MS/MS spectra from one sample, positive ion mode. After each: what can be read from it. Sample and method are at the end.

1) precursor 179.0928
95.0608 0.24 "C5H7N2+ loss of C3H4N2O"
96.0558 0.08 "C4H6N3+ loss of C4H5NO"
97.0765 0.10 "C5H9N2+ loss of C3H2N2O"
109.0761 0.04 "C6H9N2+ loss of C2H2N2O"
110.0716 0.17 "C5H8N3+ loss of C3H3NO"
111.0919 0.07 "C6H11N2+ loss of C2N2O"
111.9686 0.09
112.0873 0.12 "C5H10N3+ loss of C3HNO"
116.9720 0.06
120.0558 0.07 "C6H6N3+ loss of C2H5NO"
122.0714 0.08 "C6H8N3+ loss of C2H3NO"
129.9789 0.04
136.0869 0.17 "C7H10N3+ loss of HNCO"
137.0821 1.00 "C6H9N4+ loss of C2H2O"
138.0676 0.05 "C6H8N3O+ loss of C2H3N"
138.0861 0.07
138.1023 0.16
139.0613 0.07 "C5H7N4O+ loss of C3H4"
139.0977 0.12
155.9747 0.06
161.0820 0.06 "C8H9N4+ loss of H2O"
162.1025 0.05
179.0928 0.18 "C8H11N4O+ (precursor)"
Assignment: Ion C8H11N4O+, likely [M+H]+ of C8H10N4O; structure open. Confidence 0.83. Retention 351 s.

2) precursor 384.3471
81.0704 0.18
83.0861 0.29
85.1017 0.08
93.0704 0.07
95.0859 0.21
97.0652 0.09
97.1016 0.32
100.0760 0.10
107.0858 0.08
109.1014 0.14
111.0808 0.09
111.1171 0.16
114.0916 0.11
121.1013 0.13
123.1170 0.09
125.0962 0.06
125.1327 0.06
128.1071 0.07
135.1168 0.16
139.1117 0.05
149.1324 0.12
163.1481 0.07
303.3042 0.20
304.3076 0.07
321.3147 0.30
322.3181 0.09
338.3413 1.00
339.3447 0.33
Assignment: Ion C23H46NO3+, likely [M+H]+ of C23H45NO3; structure open. Retention 352 s.

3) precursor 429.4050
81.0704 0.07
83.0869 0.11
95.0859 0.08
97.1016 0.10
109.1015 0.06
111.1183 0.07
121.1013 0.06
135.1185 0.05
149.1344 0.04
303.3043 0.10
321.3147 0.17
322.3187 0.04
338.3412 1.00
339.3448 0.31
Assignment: Small ions: 121.1013 C9H13+, 109.1015 C8H13+, 97.1016 C7H13+, 95.0859 C7H11+, 81.0704 C6H9+. Retention 352 s.

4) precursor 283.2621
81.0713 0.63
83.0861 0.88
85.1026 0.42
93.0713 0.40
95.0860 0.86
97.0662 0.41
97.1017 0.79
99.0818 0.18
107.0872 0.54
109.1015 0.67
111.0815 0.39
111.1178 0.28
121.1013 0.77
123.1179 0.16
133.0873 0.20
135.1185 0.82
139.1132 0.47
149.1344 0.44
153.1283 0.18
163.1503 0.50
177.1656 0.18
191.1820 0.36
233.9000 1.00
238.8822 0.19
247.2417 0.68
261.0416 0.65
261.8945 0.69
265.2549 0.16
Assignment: Composition C18H35O2+; not identified further. This scan alone may not settle the call. Retention 352 s.

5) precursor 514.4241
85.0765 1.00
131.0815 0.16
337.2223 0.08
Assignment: Small ions: 131.0815 C5H11N2O2+, 85.0765 C4H9N2+. Retention 353 s.

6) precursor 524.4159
83.0865 0.08 "C6H11+"
85.0772 0.10
85.1025 0.29
89.0602 1.00
95.0621 0.05
97.1024 0.06 "C7H13+"
110.0727 0.06
133.0860 0.60
177.1141 0.20
228.7524 0.05
283.1802 0.39
285.2821 0.06
370.3976 0.05
381.3346 0.07
423.0870 0.05
439.8524 0.12
479.3970 0.16 "C26H55O7+ loss of CH3NO"
495.8398 0.11
496.8340 0.07
524.4208 0.06 "C27H58NO8+ (precursor)"
Assignment: Tentative composition C27H58NO8+. Another ion of the same compound would help confirm this. Confidence 0.59. Retention 353 s.

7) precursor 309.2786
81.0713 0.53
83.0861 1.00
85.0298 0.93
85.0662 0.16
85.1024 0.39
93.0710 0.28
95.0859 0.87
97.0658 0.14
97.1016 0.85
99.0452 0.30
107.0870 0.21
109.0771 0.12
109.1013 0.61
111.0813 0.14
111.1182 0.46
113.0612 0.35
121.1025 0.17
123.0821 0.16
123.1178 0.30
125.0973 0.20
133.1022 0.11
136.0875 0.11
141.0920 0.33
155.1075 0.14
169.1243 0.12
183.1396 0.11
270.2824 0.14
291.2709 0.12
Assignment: Small ions: 155.1075 C9H15O2+, 141.0920 C8H13O2+, 136.0875 C7H10N3+, 123.1178 C9H15+, 111.0813 C7H11O+, 109.1013 C8H13+, 97.1016 C7H13+, 95.0859 C7H11+, 83.0861 C6H11+. Retention 353 s.

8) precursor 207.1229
83.0610 0.29 "C4H7N2+ loss of C6H8N2O"
95.0609 0.11 "C5H7N2+ loss of C5H8N2O"
97.0765 0.15 "C5H9N2+ loss of C5H6N2O"
98.0717 0.11 "C4H8N3+ loss of C6H7NO"
109.0765 0.14 "C6H9N2+ loss of C4H6N2O"
110.0717 0.16 "C5H8N3+ loss of C5H7NO"
111.0794 0.09
111.0932 0.13
112.0873 0.14 "C5H10N3+ loss of C5H5NO"
115.9643 0.20
122.0714 0.17 "C6H8N3+ loss of C4H7NO"
123.0921 0.09 "C7H11N2+ loss of C3H4N2O"
124.0870 0.37 "C6H10N3+ loss of C4H5NO"
125.0715 0.08 "C6H9N2O+ loss of C4H6N2"
136.0870 0.10 "C7H10N3+ loss of C3H5NO"
137.0839 0.23 "C8H11NO+•"
138.1043 0.10
148.0868 0.33 "C8H10N3+ loss of C2H5NO"
149.0726 0.23
149.0838 0.14 "C9H11NO+•"
150.0660 0.12 "C7H8N3O+ loss of C3H7N"
150.1044 0.17
163.1000 0.18
164.1206 0.11
165.1134 1.00 "C8H13N4+ loss of C2H2O"
166.0988 0.23 "C8H12N3O+ loss of C2H3N"
166.1109 0.24 "C9H14N2O+•"
191.1290 0.10
Assignment: Tentative composition C10H15N4O+. The call may need more than this one scan. Confidence 0.65. Retention 353 s.

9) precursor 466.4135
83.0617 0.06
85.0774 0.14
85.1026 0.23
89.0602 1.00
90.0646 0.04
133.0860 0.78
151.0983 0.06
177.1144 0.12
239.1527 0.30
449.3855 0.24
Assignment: Small ions: 151.0983 C7H11N4+, 89.0602 C4H9O2+. Retention 354 s.

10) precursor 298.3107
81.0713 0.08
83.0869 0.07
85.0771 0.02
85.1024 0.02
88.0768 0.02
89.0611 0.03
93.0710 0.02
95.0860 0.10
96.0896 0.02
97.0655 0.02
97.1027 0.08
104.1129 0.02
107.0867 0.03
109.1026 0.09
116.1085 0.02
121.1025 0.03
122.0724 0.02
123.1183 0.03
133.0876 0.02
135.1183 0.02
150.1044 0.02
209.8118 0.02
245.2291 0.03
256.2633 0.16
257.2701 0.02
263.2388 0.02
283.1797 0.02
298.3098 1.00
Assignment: Composition C19H40NO+; not identified further. Retention 354 s.

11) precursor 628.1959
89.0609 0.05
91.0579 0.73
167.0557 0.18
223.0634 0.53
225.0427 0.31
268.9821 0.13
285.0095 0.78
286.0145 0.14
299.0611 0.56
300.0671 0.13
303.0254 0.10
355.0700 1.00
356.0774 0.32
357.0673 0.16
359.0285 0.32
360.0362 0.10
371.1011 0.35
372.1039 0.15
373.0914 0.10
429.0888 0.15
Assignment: Likely siloxane background ion. Confidence 0.95. Retention 356 s.

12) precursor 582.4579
85.0773 0.05
85.1025 0.24 "C6H13+"
87.0455 0.04
89.0602 1.00 "C4H9O2+"
90.0644 0.06
97.1023 0.08 "C7H13+"
110.0721 0.05
117.0928 0.05
133.0861 0.60 "C6H13O3+"
134.8599 0.04
158.0941 0.05
167.0049 0.04
177.1144 0.10
277.3295 0.04
299.2968 0.05 "C19H39O2+"
327.2065 0.18
447.3498 0.07
528.3869 0.04
537.4472 0.10
582.4655 0.23 "C30H64NO9+ (precursor)"
Assignment: Tentatively CCCCCCCCCCCCCCCC(=O)OCCOCCOCCOCCOCCOCCOCCO or a related isomer (C30H60O9, [M+NH4]+). Class: Fatty Acyls. This scan alone may not settle the call. Confidence 0.70. Retention 358 s.
Ranked candidates for C30H60O9 [M+NH4]+: CCCCCCCCCCCCCCCC(=O)OCCOCCOCCOCCOCCOCCOCCO 70%; other 30%

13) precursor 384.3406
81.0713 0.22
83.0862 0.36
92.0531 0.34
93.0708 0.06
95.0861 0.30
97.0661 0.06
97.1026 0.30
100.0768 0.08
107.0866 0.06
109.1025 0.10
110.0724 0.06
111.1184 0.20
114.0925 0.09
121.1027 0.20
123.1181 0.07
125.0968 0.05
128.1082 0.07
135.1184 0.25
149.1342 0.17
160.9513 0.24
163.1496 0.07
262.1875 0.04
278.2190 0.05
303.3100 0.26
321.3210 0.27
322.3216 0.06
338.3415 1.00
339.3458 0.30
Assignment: Small ions: 125.0968 C8H13O+, 107.0866 C8H11+, 95.0861 C7H11+, 93.0708 C7H9+, 83.0862 C6H11+. Retention 358 s.

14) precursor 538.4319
83.0867 0.07 "C6H11+"
85.0774 0.05
85.1026 0.27
89.0602 1.00
110.0725 0.10
117.0913 0.04 "C6H13O2+"
133.0861 0.48
177.1145 0.19
266.2709 0.05
283.1798 0.17 "C15H25NO4+•"
413.3313 0.21
475.1279 0.06
493.4189 0.06
494.4199 0.06
Assignment: Ion C28H60NO8+, likely [M+NH4]+ of C28H56O8; structure open. Confidence 0.71. Retention 359 s.
Ranked candidates for C28H56O8 [M+NH4]+: CCCCCCCCCCCCCCCC(=O)OCCOCCOCCOCCOCCOCCO 34%; other 66%

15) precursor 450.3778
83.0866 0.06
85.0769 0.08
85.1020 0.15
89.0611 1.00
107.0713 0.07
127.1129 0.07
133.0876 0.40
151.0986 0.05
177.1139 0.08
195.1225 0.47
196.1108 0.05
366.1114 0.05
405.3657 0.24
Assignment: Tentative composition C24H52NO6+. This scan alone may not settle the call. Retention 360 s.

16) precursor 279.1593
149.0233 1.00 "C8H5O3+ loss of C8H18O"
150.0268 0.13
Assignment: Ion C16H23O4+, likely [M+H]+ of C16H22O4; structure open. Class: Benzene and substituted derivatives. Confidence 0.98. Retention 361 s.
Ranked candidates for C16H22O4 [M+H]+: Dibutyl phthalate, CCCCOC(=O)c1ccccc1C(=O)OCCCC 30%; Diisobutyl phthalate, CC(C)COC(=O)c1ccccc1C(=O)OCC(C)C 8%; other 62%

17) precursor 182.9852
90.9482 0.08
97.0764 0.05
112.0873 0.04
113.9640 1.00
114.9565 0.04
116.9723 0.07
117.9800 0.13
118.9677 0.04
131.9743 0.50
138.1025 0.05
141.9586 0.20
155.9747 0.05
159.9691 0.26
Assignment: Likely inorganic or metal-containing ion. Confidence 0.80. Retention 362 s.

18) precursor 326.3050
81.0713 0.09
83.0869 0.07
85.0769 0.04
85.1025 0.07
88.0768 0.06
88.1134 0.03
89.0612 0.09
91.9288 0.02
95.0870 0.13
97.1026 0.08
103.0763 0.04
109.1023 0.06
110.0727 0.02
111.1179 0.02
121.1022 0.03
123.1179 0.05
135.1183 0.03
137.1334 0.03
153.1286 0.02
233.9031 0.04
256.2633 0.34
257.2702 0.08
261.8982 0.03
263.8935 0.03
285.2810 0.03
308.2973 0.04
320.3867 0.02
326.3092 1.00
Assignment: Composition C20H40NO2+; not identified further. This scan alone may not settle the call. Retention 363 s.

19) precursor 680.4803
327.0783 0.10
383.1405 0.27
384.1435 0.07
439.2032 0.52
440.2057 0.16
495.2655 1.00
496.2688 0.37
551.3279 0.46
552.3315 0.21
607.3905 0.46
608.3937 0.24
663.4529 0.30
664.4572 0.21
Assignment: Composition C42H67NO4P+; not identified further. Retention 364 s.

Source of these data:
Listed for the study as a whole: Homo sapiens, environmental samples
Mass spectrometer: Orbitrap (Q-Exactive)
Study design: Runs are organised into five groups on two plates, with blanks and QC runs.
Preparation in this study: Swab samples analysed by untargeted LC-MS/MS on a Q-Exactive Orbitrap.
Material: swab
MassIVE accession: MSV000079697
